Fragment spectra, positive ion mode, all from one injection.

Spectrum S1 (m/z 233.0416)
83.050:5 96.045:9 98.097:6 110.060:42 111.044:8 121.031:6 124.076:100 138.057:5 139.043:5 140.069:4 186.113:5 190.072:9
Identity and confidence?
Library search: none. Formula candidates: C8H13N2O2S2+ (score 0.51, explains 77%). If right, neutral C8H12N2O2S2, [M+H]+. If C8H13N2O2S2+: peaks explained: 124.076 C7H10NO+, 121.031 C4H9O2S+, 111.044 C6H7O2+, 110.060 C6H8NO+, 98.097 C6H12N+, 96.045 C5H6NO+, 83.050 C5H7O+. Elutes at 18 s.

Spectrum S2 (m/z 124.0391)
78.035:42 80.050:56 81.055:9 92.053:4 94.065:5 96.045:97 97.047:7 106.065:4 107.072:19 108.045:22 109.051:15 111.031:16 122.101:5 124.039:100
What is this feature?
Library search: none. No confident formula. Neutral losses: CO to 96.045, CO2 to 80.050, CH2O2 to 78.035. Small ions: 108.045 C6H6NO+, 96.045 C5H6NO+, 80.050 C5H6N+. Elutes at 19 s.

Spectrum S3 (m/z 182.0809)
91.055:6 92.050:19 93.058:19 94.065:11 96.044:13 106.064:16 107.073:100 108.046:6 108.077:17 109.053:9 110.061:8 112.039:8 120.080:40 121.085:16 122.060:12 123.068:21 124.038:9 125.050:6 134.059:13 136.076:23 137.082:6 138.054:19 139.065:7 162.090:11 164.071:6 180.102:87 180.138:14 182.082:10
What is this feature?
C9H12NO3+; most likely C9H11NO3 as [M+H]+. No structure assigned. (p = 0.75). Elutes at 20 s.
Peak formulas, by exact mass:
- m/z 92.050 C6H6N+ (C3H6O3 lost)
- m/z 94.065 C6H8N+ (C3H4O3 lost)
- m/z 96.044 C5H6NO+ (C4H6O2 lost)
- m/z 106.064 C7H8N+ (C2H4O3 lost)
- m/z 107.073 C7H9N+•
- m/z 110.061 C6H8NO+ (C3H4O2 lost)
- m/z 112.039 C5H6NO2+ (C4H6O lost)
- m/z 120.080 C8H10N+ (CH2O3 lost)
- m/z 122.060 C7H8NO+ (C2H4O2 lost)
- m/z 123.068 C7H9NO+•
- m/z 134.059 C8H8NO+ (CH4O2 lost)
- m/z 136.076 C8H10NO+ (CH2O2 lost)
- m/z 138.054 C7H8NO2+ (C2H4O lost)
- m/z 164.071 C9H10NO2+ (H2O lost)
- m/z 182.082 C9H12NO3+ (precursor)

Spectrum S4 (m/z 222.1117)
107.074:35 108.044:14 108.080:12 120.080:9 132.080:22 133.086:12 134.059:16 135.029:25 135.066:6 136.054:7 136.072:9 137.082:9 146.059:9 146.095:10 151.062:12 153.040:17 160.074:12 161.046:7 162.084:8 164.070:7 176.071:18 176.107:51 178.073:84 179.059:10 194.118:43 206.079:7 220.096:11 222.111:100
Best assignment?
C12H16NO3+; most likely C12H15NO3 as [M+H]+. No structure assigned. (p = 0.83). Elutes at 25 s.
Peak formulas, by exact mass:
- m/z 107.074 C7H9N+•
- m/z 108.044 C6H6NO+
- m/z 120.080 C8H10N+
- m/z 132.080 C9H10N+ (C3H6O3 lost)
- m/z 137.082 C8H11NO+•
- m/z 151.062 C8H9NO2+•
- m/z 164.070 C9H10NO2+ (C3H6O lost)
- m/z 176.071 C10H10NO2+ (C2H6O lost)
- m/z 176.107 C11H14NO+ (CH2O2 lost)
- m/z 194.118 C11H16NO2+ (CO lost)
- m/z 222.111 C12H16NO3+ (precursor)

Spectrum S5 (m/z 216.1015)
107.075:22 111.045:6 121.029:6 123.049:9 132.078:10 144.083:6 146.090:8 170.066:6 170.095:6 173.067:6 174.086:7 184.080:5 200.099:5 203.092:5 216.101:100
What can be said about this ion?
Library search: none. No confident formula. Neutral losses: CH2O2 to 170.095. Small ions: 111.045 C6H7O2+. Elutes at 28 s.

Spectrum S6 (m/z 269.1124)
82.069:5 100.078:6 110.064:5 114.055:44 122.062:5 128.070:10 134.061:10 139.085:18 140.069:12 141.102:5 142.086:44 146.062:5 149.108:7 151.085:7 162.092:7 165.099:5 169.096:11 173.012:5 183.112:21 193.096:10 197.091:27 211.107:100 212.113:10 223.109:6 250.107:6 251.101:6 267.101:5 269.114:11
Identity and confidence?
Best ion formula, uncertain: C12H17N2O5+. (p = 0.69). Elutes at 30 s.
Peak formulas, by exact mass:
- m/z 114.055 C5H8NO2+
- m/z 128.070 C6H10NO2+
- m/z 134.061 C8H8NO+
- m/z 139.085 C7H11N2O+
- m/z 141.102 C7H13N2O+
- m/z 142.086 C7H12NO2+
- m/z 149.108 C9H13N2+
- m/z 169.096 C8H13N2O2+
- m/z 183.112 C9H15N2O2+ (C3H2O3 lost)
- m/z 193.096 C10H13N2O2+ (C2H4O3 lost)
- m/z 197.091 C9H13N2O3+ (C3H4O2 lost)
- m/z 211.107 C10H15N2O3+ (C2H2O2 lost)
- m/z 251.101 C12H15N2O4+ (H2O lost)
- m/z 269.114 C12H17N2O5+ (precursor)

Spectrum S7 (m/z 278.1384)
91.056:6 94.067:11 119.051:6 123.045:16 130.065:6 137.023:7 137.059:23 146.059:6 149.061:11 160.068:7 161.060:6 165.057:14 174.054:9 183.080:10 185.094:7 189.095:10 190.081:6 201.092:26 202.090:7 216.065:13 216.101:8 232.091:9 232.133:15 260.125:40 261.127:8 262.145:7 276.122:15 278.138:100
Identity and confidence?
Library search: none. No confident formula. Neutral losses: CH2O2 to 232.133. Small ions: 130.065 C9H8N+. Elutes at 32 s.

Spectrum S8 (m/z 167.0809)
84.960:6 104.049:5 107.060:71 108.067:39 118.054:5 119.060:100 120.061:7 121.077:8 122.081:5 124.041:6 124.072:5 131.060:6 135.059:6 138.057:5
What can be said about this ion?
C8H11N2O2+; most likely C8H10N2O2 as [M+H]+. No structure assigned. (p = 0.77). Elutes at 33 s.
Structure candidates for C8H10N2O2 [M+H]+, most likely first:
- [(7S)-7,8-dihydro-5H-pyrano[3,4-b]pyrazin-7-yl]methanol, OCC1Cc2nccnc2CO1: 0.25
- 5,7,8,9-tetrahydrooxepino[3,4-b]pyrazin-8-ol, OC1COCc2nccnc2C1: 0.21
- not listed: 0.54
Peak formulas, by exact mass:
- m/z 104.049 C7H6N+ (CH5NO2 lost)
- m/z 107.060 C6H7N2+ (C2H4O2 lost)
- m/z 108.067 C6H8N2+•
- m/z 119.060 C7H7N2+ (CH4O2 lost)
- m/z 131.060 C8H7N2+ (2 H2O lost)

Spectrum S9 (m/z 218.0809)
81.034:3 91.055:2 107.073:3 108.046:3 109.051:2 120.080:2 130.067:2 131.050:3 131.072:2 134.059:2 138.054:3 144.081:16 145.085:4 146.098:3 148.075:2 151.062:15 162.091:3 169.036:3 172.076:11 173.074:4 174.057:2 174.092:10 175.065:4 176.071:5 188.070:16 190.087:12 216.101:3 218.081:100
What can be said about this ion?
C12H12NO3+; most likely C12H11NO3 as [M+H]+. No structure assigned. (p = 0.81). Elutes at 37 s.
Peak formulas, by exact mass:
- m/z 91.055 C7H7+
- m/z 107.073 C7H9N+•
- m/z 120.080 C8H10N+ (C4H2O3 lost)
- m/z 131.072 C9H9N+•
- m/z 134.059 C8H8NO+ (C4H4O2 lost)
- m/z 138.054 C7H8NO2+ (C5H4O lost)
- m/z 144.081 C10H10N+ (C2H2O3 lost)
- m/z 148.075 C9H10NO+ (C3H2O2 lost)
- m/z 151.062 C8H9NO2+•
- m/z 162.091 C10H12NO+ (C2O2 lost)
- m/z 174.092 C11H12NO+ (CO2 lost)
- m/z 176.071 C10H10NO2+ (C2H2O lost)
- m/z 188.070 C11H10NO2+ (CH2O lost)
- m/z 218.081 C12H12NO3+ (precursor)

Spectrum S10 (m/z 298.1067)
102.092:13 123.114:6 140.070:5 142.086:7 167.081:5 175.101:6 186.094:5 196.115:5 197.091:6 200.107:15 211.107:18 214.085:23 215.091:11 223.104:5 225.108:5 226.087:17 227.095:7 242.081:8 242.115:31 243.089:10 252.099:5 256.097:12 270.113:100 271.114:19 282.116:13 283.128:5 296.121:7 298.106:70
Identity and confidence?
Likely metal adduct ion. (p = 0.55). Elutes at 49 s.

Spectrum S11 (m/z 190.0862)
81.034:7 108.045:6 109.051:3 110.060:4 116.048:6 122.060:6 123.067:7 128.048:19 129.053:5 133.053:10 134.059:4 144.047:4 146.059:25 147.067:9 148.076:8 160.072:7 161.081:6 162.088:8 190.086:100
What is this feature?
C11H12NO2+; most likely C11H11NO2 as [M+H]+. No structure assigned. (p = 0.71). Elutes at 54 s.
Peak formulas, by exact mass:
- m/z 81.034 C5H5O+
- m/z 108.045 C6H6NO+ (C5H6O lost)
- m/z 110.060 C6H8NO+ (C5H4O lost)
- m/z 122.060 C7H8NO+ (C4H4O lost)
- m/z 123.067 C7H9NO+•
- m/z 146.059 C9H8NO+ (C2H4O lost)
- m/z 147.067 C9H9NO+•
- m/z 148.076 C9H10NO+ (C2H2O lost)
- m/z 190.086 C11H12NO2+ (precursor)

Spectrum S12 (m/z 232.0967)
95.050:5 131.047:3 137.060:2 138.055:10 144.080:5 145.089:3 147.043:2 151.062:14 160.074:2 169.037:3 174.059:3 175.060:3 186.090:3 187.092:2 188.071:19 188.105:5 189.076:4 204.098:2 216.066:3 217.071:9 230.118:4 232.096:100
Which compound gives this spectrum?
C13H14NO3+; most likely C13H13NO3 as [M+H]+. No structure assigned. This scan alone may not settle the call. (p = 0.79). Elutes at 89 s.
Peak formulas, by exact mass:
- m/z 95.050 C6H7O+
- m/z 137.060 C8H9O2+ (C5H5NO lost)
- m/z 138.055 C7H8NO2+ (C6H6O lost)
- m/z 144.080 C10H10N+ (C3H4O3 lost)
- m/z 145.089 C10H11N+•
- m/z 151.062 C8H9NO2+•
- m/z 188.071 C11H10NO2+ (C2H4O lost)
- m/z 216.066 C12H10NO3+ (CH4 lost)
- m/z 232.096 C13H14NO3+ (precursor)

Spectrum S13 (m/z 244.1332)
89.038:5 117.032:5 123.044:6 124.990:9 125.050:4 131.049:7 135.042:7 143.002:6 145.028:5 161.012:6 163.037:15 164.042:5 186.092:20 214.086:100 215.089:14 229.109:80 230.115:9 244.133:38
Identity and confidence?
C15H18NO2+; most likely C15H17NO2 as [M+H]+. No structure assigned. (p = 0.88). Elutes at 98 s.
Structure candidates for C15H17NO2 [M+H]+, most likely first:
- 5,8-dimethoxy-1,2,3,4-tetrahydroacridine, COc1ccc(OC)c2nc3c(cc12)CCCC3: 0.12
- not listed: 0.88
Peak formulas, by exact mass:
- m/z 89.038 C7H5+
- m/z 123.044 C7H7O2+
- m/z 131.049 C9H7O+
- m/z 145.028 C9H5O2+ (C6H13N lost)
- m/z 186.092 C12H12NO+ (C3H6O lost)
- m/z 214.086 C13H12NO2+ (C2H6 lost)
- m/z 229.109 C14H15NO2+•
- m/z 244.133 C15H18NO2+ (precursor)

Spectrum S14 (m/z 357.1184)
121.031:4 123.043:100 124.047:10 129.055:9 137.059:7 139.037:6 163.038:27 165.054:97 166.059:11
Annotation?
Tentatively O=C(CCc1ccc(O)c(O)c1)OC1CC(O)(C(=O)O)CC(O)C1O or a related isomer (C16H20O9, [M+H]+). Class: Organooxygen compounds. (p = 0.51). Elutes at 117 s.
Structure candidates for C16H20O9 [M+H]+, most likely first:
- O=C(CCc1ccc(O)c(O)c1)OC1CC(O)(C(=O)O)CC(O)C1O: 0.36
- O=C(CCc1ccc(O)c(O)c1)OC1C(O)CC(O)(C(=O)O)CC1O (in silico): 0.03
- not listed: 0.61
Peak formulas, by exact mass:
- m/z 123.043 C7H7O2+
- m/z 129.055 C6H9O3+
- m/z 137.059 C8H9O2+
- m/z 163.038 C9H7O3+
- m/z 165.054 C9H9O3+

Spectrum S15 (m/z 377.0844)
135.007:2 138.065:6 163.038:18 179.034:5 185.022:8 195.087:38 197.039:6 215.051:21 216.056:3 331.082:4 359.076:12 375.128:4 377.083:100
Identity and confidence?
The ion is C16H18NaO9+. This scan alone may not settle the call. Elutes at 127 s.

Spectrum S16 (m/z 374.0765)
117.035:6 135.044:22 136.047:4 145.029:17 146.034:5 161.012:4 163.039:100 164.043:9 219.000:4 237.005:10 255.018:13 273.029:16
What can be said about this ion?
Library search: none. Formula candidates: C15H15F3N3O3S+ (score 0.75, explains 97%). If right, neutral C15H14F3N3O3S, [M+H]+. If C15H15F3N3O3S+: main product ions: 255.018 C11H6F3N2S+, 135.044 C8H7O2+. Elutes at 137 s.

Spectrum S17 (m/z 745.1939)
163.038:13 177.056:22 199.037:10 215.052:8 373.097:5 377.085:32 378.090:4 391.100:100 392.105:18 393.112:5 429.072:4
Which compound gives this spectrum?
C33H38NaO18+; most likely C33H38O18 as [M+Na]+. No structure assigned. (p = 0.90). Elutes at 140 s.
Peak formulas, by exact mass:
- m/z 163.038 C9H7O3+
- m/z 199.037 C10H8NaO3+
- m/z 215.052 C7H12NaO6+
- m/z 393.112 C26H17O4+
- m/z 429.072 C10H21O18+

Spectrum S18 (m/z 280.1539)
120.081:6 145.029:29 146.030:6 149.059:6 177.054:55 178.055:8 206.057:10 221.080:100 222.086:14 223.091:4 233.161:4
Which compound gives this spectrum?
Likely Feruloylcholine, COc1cc(C=CC(=O)OCC[N+](C)(C)C)ccc1O (C15H22NO4, [M]+). (p = 0.77). Elutes at 168 s.
Structure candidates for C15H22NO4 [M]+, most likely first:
- Feruloylcholine, COc1cc(C=CC(=O)OCC[N+](C)(C)C)ccc1O: 0.77
- COc1ccc(C=CC(=O)OCC[N+](C)(C)C)cc1O: 0.05
- not listed: 0.18
Peak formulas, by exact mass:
- m/z 120.081 C8H10N+
- m/z 145.029 C9H5O2+
- m/z 149.059 C9H9O2+
- m/z 177.054 C10H9O3+ feruloyl acylium
- m/z 206.057 C11H10O4+•
- m/z 221.080 C12H13O4+ (C3H9N lost)

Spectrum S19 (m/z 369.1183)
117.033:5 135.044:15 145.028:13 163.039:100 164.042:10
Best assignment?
C17H21O9+; most likely C17H20O9 as [M+H]+. No structure assigned. Class: Cinnamic acids and derivatives. (p = 0.99). Elutes at 178 s.
Structure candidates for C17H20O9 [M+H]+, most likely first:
- Methyl chlorogenate, COC(=O)C1(O)CC(O)C(O)C(OC(=O)C=Cc2ccc(O)c(O)c2)C1: 0.30
- Methyl-4-O-caffeoylquinate, COC(=O)C1(O)CC(O)C(OC(=O)C=Cc2ccc(O)c(O)c2)C(O)C1: 0.11
- 3-O-caffeoyl-1-methylquinic acid, COC1(C(=O)O)CC(O)C(O)C(OC(=O)C=Cc2ccc(O)c(O)c2)C1: 0.07
- COC1(C(=O)O)CC(O)C(OC(=O)C=Cc2ccc(O)c(O)c2)C(O)C1: 0.03
- COC1(C(=O)O)CCC(OC(=O)C=Cc2ccc(O)c(O)c2)C(O)C1O: 0.03
- not listed: 0.46
Peak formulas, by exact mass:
- m/z 117.033 C8H5O+
- m/z 135.044 C8H7O2+
- m/z 145.028 C9H5O2+
- m/z 163.039 C9H7O3+

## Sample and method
Source given for the study: food metagenome
Instrument: maXis
Material: Triton Blend Medium; Club med; Fair trade certified; organic
Method: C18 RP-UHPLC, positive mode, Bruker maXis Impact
Extract: ethanol extraction
Beverage category: coffee
Data set: GFOP beverage
